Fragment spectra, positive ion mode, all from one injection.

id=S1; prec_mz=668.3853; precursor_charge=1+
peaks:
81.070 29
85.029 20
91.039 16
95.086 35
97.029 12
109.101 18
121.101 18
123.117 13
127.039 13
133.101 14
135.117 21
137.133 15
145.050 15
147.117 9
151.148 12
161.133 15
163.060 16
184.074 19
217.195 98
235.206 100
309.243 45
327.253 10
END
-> Tentative composition C31H58NO14+. Elutes at 9.3 min.
Peak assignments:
- 81.070 = C6H9+
- 85.029 = C4H5O2+
- 91.039 = C3H7O3+
- 95.086 = C7H11+
- 97.029 = C5H5O2+
- 109.101 = C8H13+
- 121.101 = C9H13+
- 123.117 = C9H15+
- 127.039 = C6H7O3+
- 133.101 = C10H13+
- 135.117 = C10H15+
- 137.133 = C10H17+
- 145.050 = C6H9O4+
- 147.117 = C11H15+
- 151.148 = C11H19+
- 161.133 = C12H17+
- 163.060 = C6H11O5+
- 184.074 = C9H12O4+•
- 217.195 = C16H25+
- 235.206 = C16H27O+
- 309.243 = C19H33O3+
- 327.253 = C19H35O4+

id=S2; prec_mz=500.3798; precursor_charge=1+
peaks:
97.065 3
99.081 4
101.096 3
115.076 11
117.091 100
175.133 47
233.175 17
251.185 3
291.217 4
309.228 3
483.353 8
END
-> [M+NH4]+ of C24H50O9, probably PPG (8), CC(O)COC(C)COC(C)COC(C)COC(C)COC(C)COC(C)COC(C)CO. Likely class: Organooxygen compounds. Elutes at 7.6 min.
Ranked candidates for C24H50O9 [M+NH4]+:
- PPG (8), CC(O)COC(C)COC(C)COC(C)COC(C)COC(C)COC(C)COC(C)CO 0.76
- OCCCOCCCOCCCOCCCOCCCOCCCOCCCOCCCO 0.05
- CC(O)COC(C)COC(C)COC(C)COCC(C)OCC(C)OCC(C)OCC(C)O 0.04
- not listed 0.15
Peak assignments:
- 99.081 = C6H11O+
- 115.076 = C6H11O2+
- 117.091 = C6H13O2+
- 175.133 = C9H19O3+
- 233.175 = C12H25O4+
- 483.353 = C24H51O9+ loss of NH3

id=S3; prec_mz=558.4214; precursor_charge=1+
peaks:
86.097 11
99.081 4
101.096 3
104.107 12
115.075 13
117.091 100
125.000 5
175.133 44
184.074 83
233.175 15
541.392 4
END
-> Fragments with one fitting formula: 117.091 C6H13O2+, 115.075 C6H11O2+, 104.107 C5H14NO+, 86.097 C5H12N+. No confident formula. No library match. Elutes at 8.3 min.

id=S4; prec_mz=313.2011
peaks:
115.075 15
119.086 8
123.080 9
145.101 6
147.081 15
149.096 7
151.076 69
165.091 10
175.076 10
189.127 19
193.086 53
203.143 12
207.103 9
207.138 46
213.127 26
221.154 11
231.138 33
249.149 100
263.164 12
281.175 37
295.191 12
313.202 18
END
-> Likely formula C17H28O5 ([M+H]+, ion C17H29O5+). Elutes at 7.1 min.
Ranked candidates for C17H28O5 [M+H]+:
- Arteether, CCOC1OC2OC3(C)CCC4C(C)CCC(C1C)C24OO3 0.11
- methyl 9-(2-methoxy-3,4-dimethyl-5-oxofuran-2-yl)nonanoate, COC(=O)CCCCCCCCC1(OC)OC(=O)C(C)=C1C 0.10
- not listed 0.79
Peak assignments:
- 115.075 = C6H11O2+
- 119.086 = C9H11+
- 123.080 = C8H11O+
- 145.101 = C11H13+
- 147.081 = C10H11O+
- 149.096 = C10H13O+
- 151.076 = C9H11O2+
- 165.091 = C10H13O2+
- 203.143 = C14H19O+
- 207.138 = C13H19O2+
- 213.127 = C15H17O+
- 221.154 = C14H21O2+ loss of C3H8O3
- 231.138 = C15H19O2+ loss of C2H10O3
- 249.149 = C15H21O3+ loss of C2H8O2
- 263.164 = C16H23O3+ loss of CH6O2
- 281.175 = C16H25O4+ loss of CH4O
- 295.191 = C17H27O4+ loss of H2O
- 313.202 = C17H29O5+ (precursor)

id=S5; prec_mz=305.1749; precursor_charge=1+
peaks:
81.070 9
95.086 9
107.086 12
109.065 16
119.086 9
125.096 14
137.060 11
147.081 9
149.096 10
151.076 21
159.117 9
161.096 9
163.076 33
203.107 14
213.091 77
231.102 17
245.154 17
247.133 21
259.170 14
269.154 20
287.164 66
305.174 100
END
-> The ion is C18H25O4+. Elutes at 8.3 min.
Peak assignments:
- 81.070 = C6H9+
- 95.086 = C7H11+
- 107.086 = C8H11+
- 109.065 = C7H9O+
- 119.086 = C9H11+
- 125.096 = C8H13O+
- 137.060 = C8H9O2+
- 147.081 = C10H11O+
- 149.096 = C10H13O+
- 151.076 = C9H11O2+
- 159.117 = C12H15+
- 161.096 = C11H13O+
- 163.076 = C10H11O2+
- 203.107 = C13H15O2+
- 231.102 = C14H15O3+ loss of C4H10O
- 245.154 = C16H21O2+ loss of C2H4O2
- 247.133 = C15H19O3+ loss of C3H6O
- 259.170 = C17H23O2+ loss of CH2O2
- 269.154 = C18H21O2+ loss of 2 H2O
- 287.164 = C18H23O3+ loss of H2O
- 305.174 = C18H25O4+ (precursor)

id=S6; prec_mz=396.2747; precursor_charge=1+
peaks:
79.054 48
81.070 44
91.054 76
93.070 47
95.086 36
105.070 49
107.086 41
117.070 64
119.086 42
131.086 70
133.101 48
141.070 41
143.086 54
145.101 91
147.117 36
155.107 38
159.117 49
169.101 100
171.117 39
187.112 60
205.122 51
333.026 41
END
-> Likely formula C22H34O5 ([M+NH4]+, ion C22H38NO5+). Elutes at 8.3 min.
Peak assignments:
- 79.054 = C6H7+
- 81.070 = C6H9+
- 91.054 = C7H7+
- 93.070 = C7H9+
- 95.086 = C7H11+
- 105.070 = C8H9+
- 107.086 = C8H11+
- 117.070 = C9H9+
- 119.086 = C9H11+
- 131.086 = C10H11+
- 133.101 = C10H13+
- 141.070 = C11H9+
- 143.086 = C11H11+
- 145.101 = C11H13+
- 147.117 = C11H15+
- 155.107 = C9H15O2+
- 159.117 = C12H15+
- 169.101 = C13H13+
- 171.117 = C13H15+
- 187.112 = C13H15O+
- 205.122 = C13H17O2+

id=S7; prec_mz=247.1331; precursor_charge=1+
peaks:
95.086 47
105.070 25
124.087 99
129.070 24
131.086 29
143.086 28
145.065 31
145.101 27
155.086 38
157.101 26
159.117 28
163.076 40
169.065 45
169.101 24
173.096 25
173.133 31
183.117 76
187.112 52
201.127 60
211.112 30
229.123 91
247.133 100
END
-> The ion is C15H19O3+. Elutes at 7.9 min.
Ranked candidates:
- Zaluzanin C, C=C1C(=O)OC2C1CCC(=C)C1CC(O)C(=C)C12 as [M+H]+ 0.16
- C=C1CC2OC(=O)C(=C)C2C(O)C=C(C)CCC1O as [M+H-H2O]+ 0.04
- C=C1C(=O)OC2C1CCC(C)C(CCC(=O)O)C2(C)O as [M+H-2H2O]+ 0.04
- Annuolide C, C=C1C(=O)OC2C1CC(O)C(=C)C1CCC(=C)C12 as [M+H]+ 0.03
- not listed 0.73
Peak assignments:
- 95.086 = C7H11+
- 105.070 = C8H9+
- 129.070 = C10H9+
- 131.086 = C10H11+
- 143.086 = C11H11+
- 145.065 = C10H9O+
- 145.101 = C11H13+
- 155.086 = C12H11+ loss of C3H8O3
- 157.101 = C12H13+ loss of C3H6O3
- 159.117 = C12H15+ loss of C3H4O3
- 163.076 = C10H11O2+ loss of C5H8O
- 169.065 = C12H9O+ loss of C3H10O2
- 169.101 = C13H13+ loss of C2H6O3
- 173.096 = C12H13O+ loss of C3H6O2
- 173.133 = C13H17+ loss of C2H2O3
- 183.117 = C14H15+ loss of CH2O2 + H2O
- 187.112 = C13H15O+ loss of C2H4O2
- 201.127 = C14H17O+ loss of CH2O2
- 211.112 = C15H15O+ loss of 2 H2O
- 229.123 = C15H17O2+ loss of H2O
- 247.133 = C15H19O3+ (precursor)

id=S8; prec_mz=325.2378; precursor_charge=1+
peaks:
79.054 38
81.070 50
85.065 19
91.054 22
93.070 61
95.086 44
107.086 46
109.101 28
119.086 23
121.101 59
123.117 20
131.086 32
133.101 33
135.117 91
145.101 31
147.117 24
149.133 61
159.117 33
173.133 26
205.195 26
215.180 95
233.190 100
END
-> Likely the lipid MG 16:3 (C19H32O4, [M+H]+). Elutes at 9.5 min.
Peak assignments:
- 79.054 = C6H7+
- 81.070 = C6H9+
- 85.065 = C5H9O+
- 91.054 = C7H7+
- 93.070 = C7H9+
- 95.086 = C7H11+
- 107.086 = C8H11+
- 109.101 = C8H13+
- 119.086 = C9H11+
- 121.101 = C9H13+
- 123.117 = C9H15+
- 131.086 = C10H11+
- 133.101 = C10H13+
- 135.117 = C10H15+
- 145.101 = C11H13+
- 147.117 = C11H15+
- 149.133 = C11H17+
- 159.117 = C12H15+
- 173.133 = C13H17+
- 205.195 = C15H25+
- 215.180 = C16H23+
- 233.190 = C16H25O+ loss of C3H8O3

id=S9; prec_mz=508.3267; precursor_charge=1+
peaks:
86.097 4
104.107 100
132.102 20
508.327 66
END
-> Likely CCC=CCC=CCC=CCC=CCC=CCC(=O)OCC(O)COC(OCC[N+](C)(C)C)C(=O)[O-] or a close isomer (C28H45NO7, [M+H]+). Elutes at 9.3 min.
Ranked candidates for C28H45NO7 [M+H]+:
- CCC=CCC=CCC=CCC=CCC=CCC(=O)OCC(O)COC(OCC[N+](C)(C)C)C(=O)[O-] 0.71
- not listed 0.29
Peak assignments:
- 104.107 = C5H14NO+
- 132.102 = C6H14NO2+
- 508.327 = C28H46NO7+ (precursor)

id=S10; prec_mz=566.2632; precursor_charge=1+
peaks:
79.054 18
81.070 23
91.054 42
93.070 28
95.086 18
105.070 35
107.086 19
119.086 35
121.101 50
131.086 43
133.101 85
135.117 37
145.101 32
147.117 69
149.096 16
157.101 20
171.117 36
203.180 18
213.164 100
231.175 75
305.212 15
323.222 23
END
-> A weak lead: SQMG 16:4, C25H40O11S, [M+NH4]+. Elutes at 8.8 min.
Peak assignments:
- 79.054 = C6H7+
- 81.070 = C6H9+
- 91.054 = C7H7+
- 93.070 = C7H9+
- 95.086 = C7H11+
- 105.070 = C8H9+
- 107.086 = C8H11+
- 119.086 = C9H11+
- 121.101 = C9H13+
- 131.086 = C10H11+
- 133.101 = C10H13+
- 135.117 = C10H15+
- 145.101 = C11H13+
- 147.117 = C11H15+
- 149.096 = C10H13O+
- 157.101 = C12H13+
- 171.117 = C13H15+
- 203.180 = C15H23+
- 213.164 = C16H21+
- 231.175 = C16H23O+
- 305.212 = C19H29O3+
- 323.222 = C19H31O4+

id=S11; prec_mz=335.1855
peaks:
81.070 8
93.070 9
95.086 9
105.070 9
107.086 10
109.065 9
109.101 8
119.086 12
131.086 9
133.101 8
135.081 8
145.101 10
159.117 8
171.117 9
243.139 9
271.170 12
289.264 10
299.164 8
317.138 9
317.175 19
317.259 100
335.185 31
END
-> The ion is C19H27O5+. Elutes at 7.4 min.

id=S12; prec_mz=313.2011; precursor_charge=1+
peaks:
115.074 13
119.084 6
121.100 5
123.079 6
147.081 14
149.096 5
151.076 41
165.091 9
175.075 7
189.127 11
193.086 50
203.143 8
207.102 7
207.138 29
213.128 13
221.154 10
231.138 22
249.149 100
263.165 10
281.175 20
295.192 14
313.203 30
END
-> Likely formula C17H28O5 ([M+H]+, ion C17H29O5+). Elutes at 7.5 min.
Ranked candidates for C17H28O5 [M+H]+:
- Arteether, CCOC1OC2OC3(C)CCC4C(C)CCC(C1C)C24OO3 0.11
- methyl 9-(2-methoxy-3,4-dimethyl-5-oxofuran-2-yl)nonanoate, COC(=O)CCCCCCCCC1(OC)OC(=O)C(C)=C1C 0.10
- not listed 0.79
Peak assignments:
- 147.081 = C10H11O+
- 149.096 = C10H13O+
- 151.076 = C9H11O2+
- 165.091 = C10H13O2+
- 203.143 = C14H19O+
- 207.138 = C13H19O2+
- 213.128 = C15H17O+
- 221.154 = C14H21O2+ loss of C3H8O3
- 231.138 = C15H19O2+ loss of C2H10O3
- 249.149 = C15H21O3+ loss of C2H8O2
- 263.165 = C16H23O3+ loss of CH6O2
- 281.175 = C16H25O4+ loss of CH4O
- 313.203 = C17H29O5+ (precursor)

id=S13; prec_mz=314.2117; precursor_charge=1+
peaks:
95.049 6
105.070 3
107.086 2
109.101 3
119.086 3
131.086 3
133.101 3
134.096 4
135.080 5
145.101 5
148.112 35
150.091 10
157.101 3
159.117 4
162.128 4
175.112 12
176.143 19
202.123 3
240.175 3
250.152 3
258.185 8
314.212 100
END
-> Tentative composition C20H28NO2+. Elutes at 7.1 min.
Peak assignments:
- 95.049 = C6H7O+
- 105.070 = C8H9+
- 107.086 = C8H11+
- 109.101 = C8H13+
- 119.086 = C9H11+
- 131.086 = C10H11+
- 133.101 = C10H13+
- 134.096 = C9H12N+
- 135.080 = C9H11O+
- 145.101 = C11H13+
- 148.112 = C10H14N+
- 150.091 = C9H12NO+
- 157.101 = C12H13+
- 159.117 = C12H15+
- 162.128 = C11H16N+
- 175.112 = C12H15O+
- 176.143 = C12H18N+
- 202.123 = C13H16NO+
- 240.175 = C17H22N+ loss of C3H6O2
- 258.185 = C17H24NO+ loss of C3H4O
- 314.212 = C20H28NO2+ (precursor)

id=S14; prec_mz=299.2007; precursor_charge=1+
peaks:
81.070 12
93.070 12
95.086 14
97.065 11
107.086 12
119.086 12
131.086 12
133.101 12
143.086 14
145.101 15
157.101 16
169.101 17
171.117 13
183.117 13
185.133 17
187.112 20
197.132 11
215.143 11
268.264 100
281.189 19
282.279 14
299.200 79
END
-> The ion is C20H27O2+. Elutes at 9.2 min.
Peak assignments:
- 81.070 = C6H9+
- 93.070 = C7H9+
- 95.086 = C7H11+
- 97.065 = C6H9O+
- 107.086 = C8H11+
- 119.086 = C9H11+
- 131.086 = C10H11+
- 133.101 = C10H13+
- 143.086 = C11H11+
- 145.101 = C11H13+
- 157.101 = C12H13+
- 169.101 = C13H13+
- 171.117 = C13H15+
- 183.117 = C14H15+
- 185.133 = C14H17+
- 187.112 = C13H15O+
- 197.132 = C15H17+
- 215.143 = C15H19O+ loss of C5H8O
- 281.189 = C20H25O+ loss of H2O
- 299.200 = C20H27O2+ (precursor)

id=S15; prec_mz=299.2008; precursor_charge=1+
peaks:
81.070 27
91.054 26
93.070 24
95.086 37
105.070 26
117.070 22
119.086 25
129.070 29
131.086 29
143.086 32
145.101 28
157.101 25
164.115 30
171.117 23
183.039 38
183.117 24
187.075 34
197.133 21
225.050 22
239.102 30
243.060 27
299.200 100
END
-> The ion is C20H27O2+. Elutes at 8.7 min.
Peak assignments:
- 81.070 = C6H9+
- 91.054 = C7H7+
- 93.070 = C7H9+
- 95.086 = C7H11+
- 105.070 = C8H9+
- 117.070 = C9H9+
- 119.086 = C9H11+
- 129.070 = C10H9+
- 131.086 = C10H11+
- 143.086 = C11H11+
- 145.101 = C11H13+
- 157.101 = C12H13+
- 171.117 = C13H15+
- 183.117 = C14H15+
- 187.075 = C12H11O2+
- 197.133 = C15H17+
- 299.200 = C20H27O2+ (precursor)

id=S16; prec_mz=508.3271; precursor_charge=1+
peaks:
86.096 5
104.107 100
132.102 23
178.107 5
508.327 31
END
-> Likely CCC=CCC=CCC=CCC=CCC=CCC(=O)OCC(O)COC(OCC[N+](C)(C)C)C(=O)[O-] or a close isomer (C28H45NO7, [M+H]+). Elutes at 9.1 min.
Ranked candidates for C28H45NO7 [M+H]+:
- CCC=CCC=CCC=CCC=CCC=CCC(=O)OCC(O)COC(OCC[N+](C)(C)C)C(=O)[O-] 0.71
- not listed 0.29
Peak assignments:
- 86.096 = C5H12N+
- 104.107 = C5H14NO+
- 132.102 = C6H14NO2+
- 178.107 = C7H16NO4+
- 508.327 = C28H46NO7+ (precursor)

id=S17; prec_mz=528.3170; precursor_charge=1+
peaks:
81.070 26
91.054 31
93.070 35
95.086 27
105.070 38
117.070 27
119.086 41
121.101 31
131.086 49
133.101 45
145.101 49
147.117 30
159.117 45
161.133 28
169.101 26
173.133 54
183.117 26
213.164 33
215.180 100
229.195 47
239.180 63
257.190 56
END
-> Tentative composition C27H46NO9+. Elutes at 9.6 min.
Peak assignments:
- 81.070 = C6H9+
- 91.054 = C7H7+
- 93.070 = C7H9+
- 95.086 = C7H11+
- 105.070 = C8H9+
- 117.070 = C9H9+
- 119.086 = C9H11+
- 121.101 = C9H13+
- 131.086 = C10H11+
- 133.101 = C10H13+
- 145.101 = C11H13+
- 147.117 = C11H15+
- 159.117 = C12H15+
- 161.133 = C12H17+
- 169.101 = C13H13+
- 173.133 = C13H17+
- 183.117 = C14H15+
- 213.164 = C16H21+
- 215.180 = C16H23+
- 229.195 = C17H25+
- 239.180 = C18H23+
- 257.190 = C18H25O+

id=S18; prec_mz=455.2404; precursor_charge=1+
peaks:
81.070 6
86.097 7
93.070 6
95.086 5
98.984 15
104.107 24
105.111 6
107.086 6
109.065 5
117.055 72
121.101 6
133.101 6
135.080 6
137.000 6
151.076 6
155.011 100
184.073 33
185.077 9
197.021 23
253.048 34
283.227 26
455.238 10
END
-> Fragments with one fitting formula: 151.076 C9H11O2+, 135.080 C9H11O+, 133.101 C10H13+, 121.101 C9H13+, 117.055 C5H9O3+, 109.065 C7H9O+, 107.086 C8H11+, 104.107 C5H14NO+, 95.086 C7H11+, 93.070 C7H9+, 86.097 C5H12N+, 81.070 C6H9+. No confident formula. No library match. Elutes at 9.1 min.

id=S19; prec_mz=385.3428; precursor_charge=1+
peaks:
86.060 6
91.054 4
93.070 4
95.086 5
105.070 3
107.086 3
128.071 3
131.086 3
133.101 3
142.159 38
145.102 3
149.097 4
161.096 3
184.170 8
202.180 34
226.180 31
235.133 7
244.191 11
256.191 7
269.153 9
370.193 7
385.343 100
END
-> Likely formula C22H44N2O3 ([M+H]+, ion C22H45N2O3+). Elutes at 8.9 min.
Peak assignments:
- 86.060 = C4H8NO+
- 91.054 = C7H7+
- 93.070 = C7H9+
- 95.086 = C7H11+
- 105.070 = C8H9+
- 107.086 = C8H11+
- 128.071 = C6H10NO2+
- 131.086 = C10H11+
- 133.101 = C10H13+
- 142.159 = C9H20N+
- 145.102 = C11H13+
- 149.097 = C10H13O+
- 161.096 = C11H13O+
- 184.170 = C11H22NO+
- 202.180 = C11H24NO2+
- 226.180 = C13H24NO2+
- 244.191 = C13H26NO3+
- 256.191 = C14H26NO3+
- 385.343 = C22H45N2O3+ (precursor)

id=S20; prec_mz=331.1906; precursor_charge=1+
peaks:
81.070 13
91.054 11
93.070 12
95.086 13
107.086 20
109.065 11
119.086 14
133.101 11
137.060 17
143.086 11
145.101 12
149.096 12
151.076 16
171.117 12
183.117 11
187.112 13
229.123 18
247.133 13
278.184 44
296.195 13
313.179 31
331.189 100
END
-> The ion is C20H27O4+. Elutes at 8.7 min.
Peak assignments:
- 81.070 = C6H9+
- 91.054 = C7H7+
- 93.070 = C7H9+
- 95.086 = C7H11+
- 107.086 = C8H11+
- 109.065 = C7H9O+
- 119.086 = C9H11+
- 133.101 = C10H13+
- 137.060 = C8H9O2+
- 143.086 = C11H11+
- 145.101 = C11H13+
- 149.096 = C10H13O+
- 151.076 = C9H11O2+
- 171.117 = C13H15+
- 183.117 = C14H15+
- 187.112 = C13H15O+
- 229.123 = C15H17O2+
- 247.133 = C15H19O3+ loss of C5H8O
- 313.179 = C20H25O3+ loss of H2O
- 331.189 = C20H27O4+ (precursor)

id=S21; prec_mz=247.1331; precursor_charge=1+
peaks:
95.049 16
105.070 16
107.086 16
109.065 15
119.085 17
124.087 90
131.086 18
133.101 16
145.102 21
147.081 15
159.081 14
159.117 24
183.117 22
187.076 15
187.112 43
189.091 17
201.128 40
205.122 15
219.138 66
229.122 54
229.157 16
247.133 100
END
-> The ion is C15H19O3+. Elutes at 7.2 min.
Peak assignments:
- 95.049 = C6H7O+
- 105.070 = C8H9+
- 107.086 = C8H11+
- 109.065 = C7H9O+
- 119.085 = C9H11+
- 131.086 = C10H11+
- 133.101 = C10H13+
- 145.102 = C11H13+
- 147.081 = C10H11O+
- 159.081 = C11H11O+ loss of C4H8O2
- 159.117 = C12H15+ loss of C3H4O3
- 183.117 = C14H15+ loss of CH2O2 + H2O
- 187.076 = C12H11O2+ loss of C3H8O
- 187.112 = C13H15O+ loss of C2H4O2
- 189.091 = C12H13O2+ loss of C3H6O
- 201.128 = C14H17O+ loss of CH2O2
- 205.122 = C13H17O2+ loss of C2H2O
- 219.138 = C14H19O2+ loss of CO
- 229.122 = C15H17O2+ loss of H2O
- 247.133 = C15H19O3+ (precursor)

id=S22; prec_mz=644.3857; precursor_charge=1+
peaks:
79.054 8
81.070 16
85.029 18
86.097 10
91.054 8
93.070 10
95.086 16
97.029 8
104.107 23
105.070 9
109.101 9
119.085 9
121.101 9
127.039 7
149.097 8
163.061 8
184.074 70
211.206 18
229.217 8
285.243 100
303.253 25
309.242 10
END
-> Fragments with one fitting formula: 149.097 C10H13O+, 127.039 C6H7O3+, 121.101 C9H13+, 119.085 C9H11+, 109.101 C8H13+, 105.070 C8H9+, 104.107 C5H14NO+, 97.029 C5H5O2+, 95.086 C7H11+, 93.070 C7H9+, 91.054 C7H7+, 86.097 C5H12N+, 85.029 C4H5O2+, 81.070 C6H9+, 79.054 C6H7+. No confident formula. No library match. Elutes at 9.5 min.

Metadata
Source given for the study: Ocean Environmental Samples
Instrument: Q Exactive
Run details: method: Q Exactive
Study: 220420 EcoHABMBARI0421 EnvMetabOrbi
